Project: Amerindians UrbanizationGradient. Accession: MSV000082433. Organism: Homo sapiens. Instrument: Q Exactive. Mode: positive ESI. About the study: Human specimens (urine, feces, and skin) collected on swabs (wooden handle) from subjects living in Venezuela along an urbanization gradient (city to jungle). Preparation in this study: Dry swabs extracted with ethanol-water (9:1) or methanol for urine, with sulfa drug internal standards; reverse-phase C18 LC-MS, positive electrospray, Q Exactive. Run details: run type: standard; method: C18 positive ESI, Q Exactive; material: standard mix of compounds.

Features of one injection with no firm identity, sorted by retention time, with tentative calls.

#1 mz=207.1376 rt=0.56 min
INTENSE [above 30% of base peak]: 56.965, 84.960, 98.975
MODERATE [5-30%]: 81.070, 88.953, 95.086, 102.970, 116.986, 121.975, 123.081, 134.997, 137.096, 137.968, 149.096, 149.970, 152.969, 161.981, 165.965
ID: Tentative composition C13H19O2+. Some main peaks are unassigned, so the spectrum may be mixed.

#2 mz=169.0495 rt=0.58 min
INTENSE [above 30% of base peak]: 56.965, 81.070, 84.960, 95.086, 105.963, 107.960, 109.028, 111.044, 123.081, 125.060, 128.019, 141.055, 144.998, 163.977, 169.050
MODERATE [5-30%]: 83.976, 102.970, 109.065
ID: Tentative composition C8H9O4+. Some main peaks are unassigned, so the spectrum may be mixed.

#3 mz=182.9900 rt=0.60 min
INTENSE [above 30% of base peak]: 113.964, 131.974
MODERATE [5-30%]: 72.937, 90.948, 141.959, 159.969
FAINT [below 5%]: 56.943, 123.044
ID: Reads as inorganic or metal-containing ion.

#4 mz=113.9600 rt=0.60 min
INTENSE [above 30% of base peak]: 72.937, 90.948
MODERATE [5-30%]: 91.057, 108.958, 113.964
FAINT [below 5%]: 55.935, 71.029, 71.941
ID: Reads as inorganic or metal-containing ion.

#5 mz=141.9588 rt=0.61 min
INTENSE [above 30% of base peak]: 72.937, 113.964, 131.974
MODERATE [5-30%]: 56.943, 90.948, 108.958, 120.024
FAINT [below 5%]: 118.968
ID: Reads as inorganic or metal-containing ion.

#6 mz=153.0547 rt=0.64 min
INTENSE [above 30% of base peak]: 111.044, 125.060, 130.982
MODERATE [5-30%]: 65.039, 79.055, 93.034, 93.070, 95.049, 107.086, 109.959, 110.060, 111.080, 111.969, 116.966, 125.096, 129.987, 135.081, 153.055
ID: Likely formula C8H8O3 ([M+H]+, ion C8H9O3+).
Peak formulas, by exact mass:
- 65.039 C5H5+
- 79.055 C6H7+
- 93.034 C6H5O+
- 95.049 C6H7O+
- 111.044 C6H7O2+
- 125.060 C7H9O2+
- 153.055 C8H9O3+ (precursor)
Chance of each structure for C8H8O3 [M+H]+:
- Vanillin, COc1cc(C=O)ccc1O (0.09)
- Ortho-Vanillin, COc1cccc(C=O)c1O (0.05)
- something else (0.86)

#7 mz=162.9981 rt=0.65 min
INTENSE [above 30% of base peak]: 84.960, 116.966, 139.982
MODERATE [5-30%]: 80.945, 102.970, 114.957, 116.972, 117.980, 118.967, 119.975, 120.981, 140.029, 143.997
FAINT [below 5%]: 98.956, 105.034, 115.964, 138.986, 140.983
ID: Reads as inorganic or metal-containing ion.

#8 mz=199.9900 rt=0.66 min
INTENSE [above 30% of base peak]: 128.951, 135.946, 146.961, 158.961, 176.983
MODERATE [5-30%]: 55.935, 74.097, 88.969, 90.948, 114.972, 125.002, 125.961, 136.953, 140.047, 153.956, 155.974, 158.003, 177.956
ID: Reads as inorganic or metal-containing ion.

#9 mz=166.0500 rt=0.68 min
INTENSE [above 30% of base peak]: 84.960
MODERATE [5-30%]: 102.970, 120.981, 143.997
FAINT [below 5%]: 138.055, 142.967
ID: Likely calcium adduct ion: CaC2H12N3O3+.

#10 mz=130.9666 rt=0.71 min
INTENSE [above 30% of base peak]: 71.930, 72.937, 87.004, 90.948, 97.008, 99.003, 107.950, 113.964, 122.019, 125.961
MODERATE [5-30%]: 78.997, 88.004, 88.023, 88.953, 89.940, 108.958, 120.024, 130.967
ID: Likely iron adduct ion: FeC2H5NO2+.

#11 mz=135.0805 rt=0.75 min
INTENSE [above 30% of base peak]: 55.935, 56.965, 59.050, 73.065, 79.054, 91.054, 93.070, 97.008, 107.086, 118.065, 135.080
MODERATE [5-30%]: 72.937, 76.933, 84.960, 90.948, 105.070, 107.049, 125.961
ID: [M+H]+ of C9H10O; best candidate, uncertain: Cinnamic alcohol, OCC=Cc1ccccc1.
Peak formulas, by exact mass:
- 59.050 C3H7O+
- 79.054 C6H7+
- 91.054 C7H7+
- 93.070 C7H9+
- 105.070 C8H9+
- 107.049 C7H7O+
- 107.086 C8H11+
- 135.080 C9H11O+ (precursor)
Chance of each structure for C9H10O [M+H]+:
- Cinnamic alcohol, OCC=Cc1ccccc1 (0.58)
- 2-Phenylpropanal, CC(C=O)c1ccccc1 (0.05)
- something else (0.37)

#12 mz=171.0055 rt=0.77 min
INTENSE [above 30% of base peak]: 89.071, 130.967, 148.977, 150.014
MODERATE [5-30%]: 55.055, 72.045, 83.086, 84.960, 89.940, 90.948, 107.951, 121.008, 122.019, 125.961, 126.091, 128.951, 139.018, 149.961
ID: Reads as inorganic or metal-containing ion.

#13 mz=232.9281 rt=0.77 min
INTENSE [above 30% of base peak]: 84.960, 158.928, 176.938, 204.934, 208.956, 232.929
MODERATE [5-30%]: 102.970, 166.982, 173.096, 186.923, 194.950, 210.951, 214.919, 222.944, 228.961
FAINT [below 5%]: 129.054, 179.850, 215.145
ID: Reads as inorganic or metal-containing ion.

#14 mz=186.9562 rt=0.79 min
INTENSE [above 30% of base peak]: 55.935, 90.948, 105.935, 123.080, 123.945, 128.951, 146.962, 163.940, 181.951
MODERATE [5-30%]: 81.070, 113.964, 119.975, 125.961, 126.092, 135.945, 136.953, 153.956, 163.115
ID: Reads as inorganic or metal-containing ion.

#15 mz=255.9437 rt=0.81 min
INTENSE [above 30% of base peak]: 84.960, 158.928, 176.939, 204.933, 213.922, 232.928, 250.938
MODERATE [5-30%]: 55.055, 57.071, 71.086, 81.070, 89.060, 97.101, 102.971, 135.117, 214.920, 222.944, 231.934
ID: Reads as inorganic or metal-containing ion.

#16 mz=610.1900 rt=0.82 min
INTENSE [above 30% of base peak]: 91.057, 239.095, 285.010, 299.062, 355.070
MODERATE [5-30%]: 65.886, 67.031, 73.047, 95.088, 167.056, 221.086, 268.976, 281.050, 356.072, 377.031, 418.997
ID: Reads as siloxane background ion.

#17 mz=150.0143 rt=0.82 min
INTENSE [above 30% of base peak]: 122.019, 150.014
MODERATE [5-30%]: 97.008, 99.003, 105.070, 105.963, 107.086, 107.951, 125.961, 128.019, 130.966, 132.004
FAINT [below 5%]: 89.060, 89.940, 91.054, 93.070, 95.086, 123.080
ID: Precursor loses H2O to 132.004, CO to 122.019.

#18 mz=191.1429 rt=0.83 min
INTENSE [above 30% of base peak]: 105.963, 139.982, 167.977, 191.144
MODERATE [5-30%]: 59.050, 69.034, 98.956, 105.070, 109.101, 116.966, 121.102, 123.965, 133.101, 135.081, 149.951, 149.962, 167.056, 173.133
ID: The ion is C13H19O+. This scan alone may not settle the call. Some main peaks are unassigned, so the spectrum may be mixed.

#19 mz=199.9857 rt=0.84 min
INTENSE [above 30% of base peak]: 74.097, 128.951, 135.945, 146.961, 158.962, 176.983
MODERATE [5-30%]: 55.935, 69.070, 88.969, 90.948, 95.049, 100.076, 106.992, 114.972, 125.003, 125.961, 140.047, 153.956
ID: Reads as inorganic or metal-containing ion.

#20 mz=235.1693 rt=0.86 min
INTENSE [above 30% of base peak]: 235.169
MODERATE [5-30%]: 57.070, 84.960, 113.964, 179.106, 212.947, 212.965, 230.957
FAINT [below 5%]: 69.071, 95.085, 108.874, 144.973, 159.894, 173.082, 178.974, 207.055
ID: Likely formula C15H22O2 ([M+H]+, ion C15H23O2+).

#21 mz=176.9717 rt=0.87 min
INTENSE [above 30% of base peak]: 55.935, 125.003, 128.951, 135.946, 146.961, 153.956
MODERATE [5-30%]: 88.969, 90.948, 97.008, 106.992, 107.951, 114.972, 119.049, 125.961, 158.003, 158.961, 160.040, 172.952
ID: Reads as inorganic or metal-containing ion.

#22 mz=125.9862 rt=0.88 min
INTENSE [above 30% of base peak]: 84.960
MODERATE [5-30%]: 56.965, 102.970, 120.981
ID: Likely calcium adduct ion: CaC3H4NO2+.

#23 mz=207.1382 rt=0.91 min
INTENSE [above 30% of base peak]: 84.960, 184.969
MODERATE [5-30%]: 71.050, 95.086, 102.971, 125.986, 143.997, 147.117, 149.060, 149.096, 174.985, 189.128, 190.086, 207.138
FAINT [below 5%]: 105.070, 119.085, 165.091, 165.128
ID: Tentative composition C13H19O2+. Some main peaks are unassigned, so the spectrum may be mixed.

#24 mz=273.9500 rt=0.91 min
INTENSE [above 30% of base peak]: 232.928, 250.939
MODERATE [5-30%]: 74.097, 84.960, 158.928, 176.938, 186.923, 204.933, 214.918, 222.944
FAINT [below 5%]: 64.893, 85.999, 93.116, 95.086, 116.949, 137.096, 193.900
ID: Reads as inorganic or metal-containing ion.

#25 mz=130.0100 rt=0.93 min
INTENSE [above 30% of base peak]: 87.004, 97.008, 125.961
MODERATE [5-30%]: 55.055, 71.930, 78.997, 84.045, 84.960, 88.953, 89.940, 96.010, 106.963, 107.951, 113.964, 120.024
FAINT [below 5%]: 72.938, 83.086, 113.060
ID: Precursor loses HNCO to 87.004.
